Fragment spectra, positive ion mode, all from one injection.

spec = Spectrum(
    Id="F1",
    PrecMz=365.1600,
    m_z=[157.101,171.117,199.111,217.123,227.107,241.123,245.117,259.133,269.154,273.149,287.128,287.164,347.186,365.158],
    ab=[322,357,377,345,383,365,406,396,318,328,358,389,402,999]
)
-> Ion C19H25O7+, likely [M+H]+ of C19H24O7; structure open. RT = 451 s.
Annotated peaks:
- 365.158 = C19H25O7+ precursor
- 287.164 = C18H23O3+ loss of CH2O4
- 287.128 = C17H19O4+ loss of C2H6O3
- 273.149 = C17H21O3+ loss of C2H4O4
- 269.154 = C18H21O2+ loss of CH4O5
- 259.133 = C16H19O3+
- 245.117 = C15H17O3+
- 241.123 = C16H17O2+
- 227.107 = C15H15O2+
- 217.123 = C14H17O2+
- 199.111 = C14H15O+
- 171.117 = C13H15+
- 157.101 = C12H13+

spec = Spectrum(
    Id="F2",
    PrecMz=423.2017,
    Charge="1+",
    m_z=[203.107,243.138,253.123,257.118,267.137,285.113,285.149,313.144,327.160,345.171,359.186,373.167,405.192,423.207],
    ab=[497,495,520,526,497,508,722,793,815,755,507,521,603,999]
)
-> Ion C22H31O8+, likely [M+H]+ of C22H30O8; structure open. RT = 452 s.
Annotated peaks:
- 405.192 = C22H29O7+ loss of H2O
- 359.186 = C21H27O5+ loss of CH2O2 + H2O
- 345.171 = C20H25O5+ loss of C2H6O3
- 327.160 = C20H23O4+ loss of C2H8O4
- 313.144 = C19H21O4+
- 285.149 = C18H21O3+
- 243.138 = C16H19O2+
- 203.107 = C13H15O2+

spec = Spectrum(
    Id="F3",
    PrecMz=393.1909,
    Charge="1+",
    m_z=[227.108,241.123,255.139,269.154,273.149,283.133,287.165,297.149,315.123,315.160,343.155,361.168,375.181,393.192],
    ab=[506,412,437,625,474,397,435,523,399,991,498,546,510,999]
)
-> Ion C21H29O7+, likely [M+H]+ of C21H28O7; structure open. RT = 453 s.
Annotated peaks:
- 393.192 = C21H29O7+ precursor
- 375.181 = C21H27O6+ loss of H2O
- 315.160 = C19H23O4+ loss of C2H6O3
- 315.123 = C18H19O5+ loss of C3H10O2
- 297.149 = C19H21O3+ loss of C2H8O4
- 287.165 = C18H23O3+
- 283.133 = C18H19O3+
- 273.149 = C17H21O3+
- 269.154 = C18H21O2+
- 255.139 = C17H19O2+
- 241.123 = C16H17O2+

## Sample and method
Source given for the study: environmental samples
MS platform: Q Exactive
Material: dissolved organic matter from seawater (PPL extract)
Extract: solid phase extraction (PPL), methanol
Method: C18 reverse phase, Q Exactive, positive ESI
Data set: Lab ETNP 2017 and 2018
